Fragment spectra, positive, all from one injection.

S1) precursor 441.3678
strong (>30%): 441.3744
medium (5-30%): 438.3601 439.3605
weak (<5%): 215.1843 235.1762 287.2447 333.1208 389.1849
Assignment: Best ion formula, uncertain: C30H49O2+. A better scan would help confirm this. Retention 532 s.

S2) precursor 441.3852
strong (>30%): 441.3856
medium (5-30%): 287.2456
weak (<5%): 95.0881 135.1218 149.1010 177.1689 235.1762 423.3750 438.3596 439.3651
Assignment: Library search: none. No formula scored well. Mass differences fit H2O to 423.3750. Retention 533 s.

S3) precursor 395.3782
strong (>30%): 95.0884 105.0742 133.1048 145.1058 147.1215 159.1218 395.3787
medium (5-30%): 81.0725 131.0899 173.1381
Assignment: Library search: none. No formula scored well. Retention 554 s.

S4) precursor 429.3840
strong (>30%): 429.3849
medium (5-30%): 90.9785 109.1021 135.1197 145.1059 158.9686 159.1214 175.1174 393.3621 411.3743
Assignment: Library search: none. No formula scored well. Mass differences fit H2O to 411.3743, 2 H2O to 393.3621. Low-mass fragments fit 109.1021 C8H13+. Retention 564 s.

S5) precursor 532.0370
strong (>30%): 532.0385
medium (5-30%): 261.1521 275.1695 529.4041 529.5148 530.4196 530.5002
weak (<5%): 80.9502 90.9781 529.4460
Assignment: Reads as inorganic or metal-containing ion. A better scan would help confirm this. Confidence 0.53. Retention 574 s.

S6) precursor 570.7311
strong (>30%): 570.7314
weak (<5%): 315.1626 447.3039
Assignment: Reads as inorganic or metal-containing ion. A better scan would help confirm this. Confidence 0.76. Retention 602 s.

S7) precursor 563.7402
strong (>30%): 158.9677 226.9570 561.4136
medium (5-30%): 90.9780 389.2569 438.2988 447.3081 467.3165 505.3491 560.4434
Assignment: Reads as inorganic or metal-containing ion. Confidence 0.80. Retention 606 s.

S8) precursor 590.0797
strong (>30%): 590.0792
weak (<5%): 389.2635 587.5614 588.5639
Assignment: Reads as inorganic or metal-containing ion. Confidence 0.80. Retention 613 s.

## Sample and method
Species: Homo sapiens
Acquired on: impact
Preparation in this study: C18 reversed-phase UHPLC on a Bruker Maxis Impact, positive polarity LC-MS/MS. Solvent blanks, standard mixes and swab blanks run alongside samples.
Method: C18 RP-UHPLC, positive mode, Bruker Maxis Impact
Material: Urine
Dataset: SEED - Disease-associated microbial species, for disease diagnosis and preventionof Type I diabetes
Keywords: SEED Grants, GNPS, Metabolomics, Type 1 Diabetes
